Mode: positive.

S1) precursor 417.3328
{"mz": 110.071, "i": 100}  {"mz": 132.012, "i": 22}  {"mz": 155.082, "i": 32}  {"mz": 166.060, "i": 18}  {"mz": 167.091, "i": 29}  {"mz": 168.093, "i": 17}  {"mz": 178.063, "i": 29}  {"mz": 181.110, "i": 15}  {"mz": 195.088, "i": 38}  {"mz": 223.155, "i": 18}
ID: Ranked ion formulas (unconfirmed): C22H45N2O5+ 0.34. It comes off at 4.9 min.

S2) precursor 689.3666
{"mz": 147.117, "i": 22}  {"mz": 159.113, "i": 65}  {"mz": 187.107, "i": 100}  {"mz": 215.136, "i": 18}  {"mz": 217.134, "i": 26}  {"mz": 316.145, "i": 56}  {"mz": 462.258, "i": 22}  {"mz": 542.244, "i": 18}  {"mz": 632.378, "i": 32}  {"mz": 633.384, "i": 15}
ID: Low-mass fragments fit 147.117 C11H15+. It comes off at 4.7 min.

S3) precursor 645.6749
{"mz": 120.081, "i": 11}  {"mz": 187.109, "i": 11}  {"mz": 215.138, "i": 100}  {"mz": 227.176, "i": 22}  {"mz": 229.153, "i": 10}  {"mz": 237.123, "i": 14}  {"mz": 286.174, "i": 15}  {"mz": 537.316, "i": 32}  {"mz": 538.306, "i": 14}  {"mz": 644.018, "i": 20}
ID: Unknown. It comes off at 4.4 min.

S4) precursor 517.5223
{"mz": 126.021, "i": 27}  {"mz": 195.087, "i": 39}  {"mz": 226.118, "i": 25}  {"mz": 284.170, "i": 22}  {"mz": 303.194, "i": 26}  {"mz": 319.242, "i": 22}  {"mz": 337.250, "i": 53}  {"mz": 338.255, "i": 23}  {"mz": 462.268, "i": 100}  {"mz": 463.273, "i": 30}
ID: No confident match or formula. It comes off at 4.8 min.

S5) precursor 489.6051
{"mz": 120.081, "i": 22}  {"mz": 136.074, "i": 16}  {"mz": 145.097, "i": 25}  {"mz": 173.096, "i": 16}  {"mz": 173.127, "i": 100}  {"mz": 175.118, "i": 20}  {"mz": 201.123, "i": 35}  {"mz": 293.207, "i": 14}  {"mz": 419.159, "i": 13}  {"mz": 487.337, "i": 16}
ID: Not annotated. It comes off at 4.5 min.

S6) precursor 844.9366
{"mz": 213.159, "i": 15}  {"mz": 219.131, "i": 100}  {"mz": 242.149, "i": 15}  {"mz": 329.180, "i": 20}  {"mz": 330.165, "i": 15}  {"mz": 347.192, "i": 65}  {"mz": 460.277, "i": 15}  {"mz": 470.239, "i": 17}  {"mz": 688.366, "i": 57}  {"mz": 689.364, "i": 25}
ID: Unassigned. It comes off at 5.4 min.

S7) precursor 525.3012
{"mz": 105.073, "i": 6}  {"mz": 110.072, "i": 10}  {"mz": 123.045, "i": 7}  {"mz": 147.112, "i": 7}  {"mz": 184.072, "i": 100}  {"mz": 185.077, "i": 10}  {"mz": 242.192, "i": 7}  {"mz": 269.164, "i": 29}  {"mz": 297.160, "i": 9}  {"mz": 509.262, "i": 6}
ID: Low-mass fragments fit 147.112 C6H15N2O2+, 123.045 C7H7O2+. It comes off at 6.1 min.

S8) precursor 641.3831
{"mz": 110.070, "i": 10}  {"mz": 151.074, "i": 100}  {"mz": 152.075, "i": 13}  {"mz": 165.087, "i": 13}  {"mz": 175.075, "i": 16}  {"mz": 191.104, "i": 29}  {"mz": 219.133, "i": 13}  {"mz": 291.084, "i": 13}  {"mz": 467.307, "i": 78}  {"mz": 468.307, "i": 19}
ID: C34H57O11+; most likely C34H56O11 as [M+H]+. No structure assigned. This scan alone may not settle the call. It comes off at 6.0 min.
Annotated peaks: 468.307: C26H44O7+•; 291.084: C15H15O6+; 175.075: C11H11O2+; 151.074: C9H11O2+

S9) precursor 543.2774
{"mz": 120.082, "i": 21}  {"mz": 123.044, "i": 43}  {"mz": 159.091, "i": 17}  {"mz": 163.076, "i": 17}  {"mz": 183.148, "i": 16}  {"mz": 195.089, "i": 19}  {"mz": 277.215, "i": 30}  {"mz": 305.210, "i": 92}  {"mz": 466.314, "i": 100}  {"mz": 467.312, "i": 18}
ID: Low-mass fragments fit 159.091 C10H11N2+. Possible markers: 159.091 (tryptophan immonium). It comes off at 5.2 min.

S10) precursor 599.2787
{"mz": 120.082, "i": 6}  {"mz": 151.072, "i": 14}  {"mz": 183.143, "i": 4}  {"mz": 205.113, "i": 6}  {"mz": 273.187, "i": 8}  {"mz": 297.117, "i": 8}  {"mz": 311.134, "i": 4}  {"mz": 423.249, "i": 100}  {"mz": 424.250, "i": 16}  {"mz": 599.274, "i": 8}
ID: Ion formula probably C31H44NaO10+. This scan alone may not settle the call. It comes off at 6.0 min.
Annotated peaks: 423.249: C25H36NaO4+ loss of C6H8O6; 311.134: C12H23O9+; 297.117: C11H21O9+; 151.072: C7H12NaO2+

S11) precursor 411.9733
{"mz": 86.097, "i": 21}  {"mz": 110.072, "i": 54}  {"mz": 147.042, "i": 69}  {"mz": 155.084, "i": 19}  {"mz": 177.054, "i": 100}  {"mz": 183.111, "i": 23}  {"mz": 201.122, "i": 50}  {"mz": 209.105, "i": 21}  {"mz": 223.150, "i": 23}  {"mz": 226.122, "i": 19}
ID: Low-mass fragments fit 86.097 C5H12N+. Possible markers: 86.097 (leucine or isoleucine immonium). It comes off at 4.4 min.

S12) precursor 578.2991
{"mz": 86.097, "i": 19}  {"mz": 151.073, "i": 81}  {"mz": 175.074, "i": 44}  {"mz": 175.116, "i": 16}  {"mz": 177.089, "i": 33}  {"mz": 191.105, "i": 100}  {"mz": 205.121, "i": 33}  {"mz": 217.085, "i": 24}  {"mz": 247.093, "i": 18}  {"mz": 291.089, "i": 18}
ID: Low-mass fragments fit 86.097 C5H12N+. Possible markers: 86.097 (leucine or isoleucine immonium). It comes off at 6.1 min.

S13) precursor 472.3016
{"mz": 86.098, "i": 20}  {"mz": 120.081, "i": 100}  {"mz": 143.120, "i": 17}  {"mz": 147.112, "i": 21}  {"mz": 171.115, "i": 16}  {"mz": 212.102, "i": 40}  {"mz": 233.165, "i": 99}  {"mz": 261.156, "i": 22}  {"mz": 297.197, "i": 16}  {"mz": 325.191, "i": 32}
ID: Low-mass fragments fit 147.112 C6H15N2O2+. It comes off at 4.3 min.

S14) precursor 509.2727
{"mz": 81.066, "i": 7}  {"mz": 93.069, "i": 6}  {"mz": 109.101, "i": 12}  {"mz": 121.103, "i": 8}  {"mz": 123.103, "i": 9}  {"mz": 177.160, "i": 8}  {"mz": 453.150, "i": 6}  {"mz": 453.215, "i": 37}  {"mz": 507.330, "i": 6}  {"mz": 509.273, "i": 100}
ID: Low-mass fragments fit 109.101 C8H13+. It comes off at 8.0 min.

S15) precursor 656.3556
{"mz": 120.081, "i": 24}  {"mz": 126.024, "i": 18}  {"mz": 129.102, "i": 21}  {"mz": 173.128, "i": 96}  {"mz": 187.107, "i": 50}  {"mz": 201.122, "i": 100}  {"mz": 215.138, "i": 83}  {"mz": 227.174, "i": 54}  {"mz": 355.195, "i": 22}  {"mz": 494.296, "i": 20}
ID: No confident match or formula. It comes off at 4.4 min.

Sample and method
Organism or sample type: Mus musculus
Acquired on: maXis
Sample metadata: extract: methanol-water (7:3); material: ileum; treatment: gavage of Glycocholic acid; background: antibiotic treated (ampicillin, vancomycin, neomycin, metronidazole); method: C18 reverse phase, ESI positive, maXis Impact HD; health: healthy
Dataset: Antibiotic Mice All Tissue
